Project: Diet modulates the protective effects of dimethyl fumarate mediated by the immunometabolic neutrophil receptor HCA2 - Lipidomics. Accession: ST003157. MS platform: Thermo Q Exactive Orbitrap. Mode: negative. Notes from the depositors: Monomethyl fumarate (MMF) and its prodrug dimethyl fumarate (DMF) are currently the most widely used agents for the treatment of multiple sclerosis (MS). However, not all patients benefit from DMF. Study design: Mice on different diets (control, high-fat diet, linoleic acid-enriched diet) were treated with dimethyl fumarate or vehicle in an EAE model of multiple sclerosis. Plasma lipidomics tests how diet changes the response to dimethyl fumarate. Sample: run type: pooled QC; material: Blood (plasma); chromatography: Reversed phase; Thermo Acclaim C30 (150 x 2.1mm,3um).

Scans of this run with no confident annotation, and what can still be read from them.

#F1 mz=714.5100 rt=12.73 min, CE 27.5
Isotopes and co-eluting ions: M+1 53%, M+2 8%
279.2335 999 C18H31O2-
91.9735 361
255.2332 254 C16H31O2-
587.1562 157
473.6908 146
589.4283 121 C32H62O7P-
56.0181 93
Assignment: Ion C39H73NO8P-, likely [M-H]- of C39H74NO8P; structure open. Class: Glycerophospholipids.

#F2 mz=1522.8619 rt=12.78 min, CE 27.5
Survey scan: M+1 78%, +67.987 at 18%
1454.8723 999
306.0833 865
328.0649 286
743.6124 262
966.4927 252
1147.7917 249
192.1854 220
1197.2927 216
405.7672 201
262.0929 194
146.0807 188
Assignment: Tentatively CCCCCCCCCCCCCC=CC(O)C(COC1OC(CO)C(OC2OC(CO)C(OC3OC(CO)C(O)C(O)C3NC(C)=O)C(OC3(C(=O)O)CC(O)C(NC(=O)CO)C(C(O)C(O)CO)O3)C2O)C(O)C1O)NC(=O)CCCCCCCCCCCCCCCCCCCCC or a related isomer (C71H129N3O27, [M-H+HCOONa]-). Class: Sphingolipids. This ion alone may not settle the call.

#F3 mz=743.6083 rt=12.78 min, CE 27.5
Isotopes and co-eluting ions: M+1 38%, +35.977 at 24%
743.6072 999 precursor
168.0442 793 C4H11NO4P-
78.9598 234 O3P-
91.9732 185
402.7904 76
672.2811 72
242.1229 71
273.2801 69 C17H37O2-
189.0839 68
339.6931 65
Assignment: A weak lead: SM 37:1;O2, C42H85N2O6P, [M-H]-.

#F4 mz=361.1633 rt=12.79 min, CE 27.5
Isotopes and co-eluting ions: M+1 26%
236.1061 999
221.1554 581 C14H21O2-
293.1756 268
91.9762 117
71.0137 87 C3H3O2-
113.1215 73
61.8868 69
93.8727 63
Assignment: Ion C18H26NaO6-, likely [M-H+HCOONa]- of C17H26O4; structure open. This ion alone may not settle the call.

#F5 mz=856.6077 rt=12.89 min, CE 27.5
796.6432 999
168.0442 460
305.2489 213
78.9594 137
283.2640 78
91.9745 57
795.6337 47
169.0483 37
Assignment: Best ion formula, uncertain: C47H87NO10P-. Some main peaks are unassigned, so the spectrum may be mixed. The spectrum may be mixed.

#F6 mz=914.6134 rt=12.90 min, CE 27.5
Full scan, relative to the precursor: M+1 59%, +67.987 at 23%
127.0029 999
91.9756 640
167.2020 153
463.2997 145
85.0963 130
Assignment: Best ion formula, uncertain: C47H90NNaO12P-. This ion alone may not settle the call.

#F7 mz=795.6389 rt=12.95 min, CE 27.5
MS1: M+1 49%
795.6396 999 precursor
168.0442 970 C4H11NO4P-
78.9594 355 O3P-
91.9763 107
331.2678 27
591.6175 24
279.2314 23
76.8894 21
Assignment: Likely the lipid SM 41:3;O2 (C46H89N2O6P, [M-H]-).

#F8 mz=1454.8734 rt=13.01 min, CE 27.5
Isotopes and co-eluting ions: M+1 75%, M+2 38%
306.0851 999 C11H16NO9-
1454.8654 717 precursor
101.0256 265 C4H5O3-
998.4842 259
537.8630 209
Assignment: Best ion formula, uncertain: C71H128N3O27-.
Possible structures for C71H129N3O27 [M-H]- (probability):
  CCCCCCCCCCCCCC=CC(O)C(COC1OC(CO)C(OC2OC(CO)C(OC3OC(CO)C(O)C(O)C3NC(C)=O)C(OC3(C(=O)O)CC(O)C(NC(=O)CO)C(C(O)C(O)CO)O3)C2O)C(O)C1O)NC(=O)CCCCCCCCCCCCCCCCCCCCC: 0.35
  GM2 t18:0/22:1, CCCCCCCCC=CCCCCCCCCCCCC(=O)NC(COC1OC(CO)C(OC2OC(CO)C(OC3OC(CO)C(O)C(O)C3NC(C)=O)C(OC3(C(=O)O)CC(O)C(NC(C)=O)C(C(O)C(O)CO)O3)C2O)C(O)C1O)C(O)C(O)CCCCCCCCCCCCCC: 0.05
  something else: 0.60

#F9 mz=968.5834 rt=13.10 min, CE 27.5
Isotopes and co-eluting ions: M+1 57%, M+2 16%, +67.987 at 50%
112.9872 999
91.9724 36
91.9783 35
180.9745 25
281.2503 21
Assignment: Best ion formula, uncertain: C49H86F3NO12P-. This ion alone may not settle the call.

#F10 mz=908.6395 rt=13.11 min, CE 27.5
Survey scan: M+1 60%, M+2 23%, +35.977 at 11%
357.2801 999 C24H37O2-
303.2338 750 C20H31O2-
91.9722 731
283.2654 655 C18H35O2-
91.9789 551
337.3108 258 C22H41O2-
840.8622 185
70.9796 131
Assignment: Likely the lipid PC 42:5 (C50H90NO8P, [M+HCOO]-).

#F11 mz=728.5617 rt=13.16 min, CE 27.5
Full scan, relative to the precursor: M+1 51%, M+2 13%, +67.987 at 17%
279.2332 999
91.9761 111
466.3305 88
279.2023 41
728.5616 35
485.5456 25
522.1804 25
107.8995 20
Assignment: Ranked ion formulas (unconfirmed): C41H79NO7P- (score 0.62, explains 80%); C41H78NO9- (score 0.29, explains 80%). If right, neutral C41H80NO7P, [M-H]-. Under C41H79NO7P-: assigned ions: 466.3305 C23H49NO6P-, 279.2332 C18H31O2-.

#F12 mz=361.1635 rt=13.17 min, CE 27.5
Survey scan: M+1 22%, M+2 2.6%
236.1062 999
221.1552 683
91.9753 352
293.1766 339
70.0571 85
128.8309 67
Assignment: Ranked ion formulas (unconfirmed): C20H25O6- (score 0.37, explains 85%).

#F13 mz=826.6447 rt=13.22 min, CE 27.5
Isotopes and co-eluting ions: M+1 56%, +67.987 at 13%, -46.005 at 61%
618.5848 999 C40H76NO3-
89.0252 994 C3H5O3-
59.0138 809 C2H3O2-
101.0258 720 C4H5O3-
71.0143 519 C3H3O2-
119.0367 511 C4H7O4-
91.9744 486
113.0262 409
179.0582 186 C6H11O6-
303.2347 177 C20H31O2-
533.2300 150
597.3011 145
812.5748 138
446.1345 135
Assignment: Best ion formula, uncertain: C47H88NO10-. This ion alone may not settle the call.

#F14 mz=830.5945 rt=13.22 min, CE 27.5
770.6277 999
168.0443 429 C4H11NO4P-
279.2336 334 C18H31O2-
78.9594 147 O3P-
283.2651 122 C18H35O2-
91.9755 99
769.6188 36
281.2492 35
546.3174 26
169.0476 26
696.7104 25
503.6840 25
134.9874 22
134.0312 21
Assignment: Composition C45H85NO10P-; not identified further. Class: Glycerophospholipids. The spectrum may be mixed.

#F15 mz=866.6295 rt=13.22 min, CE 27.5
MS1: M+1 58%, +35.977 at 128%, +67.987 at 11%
329.2492 999 C22H33O2-
91.9742 556
285.2589 407 C21H33-
494.3620 342 C25H53NO6P-
685.6830 184 C47H89O2-
624.1081 153
267.8389 150
246.1973 142
158.1277 139
Assignment: Likely the lipid PC O-40:5 (C48H88NO7P, [M+HCOO]-).
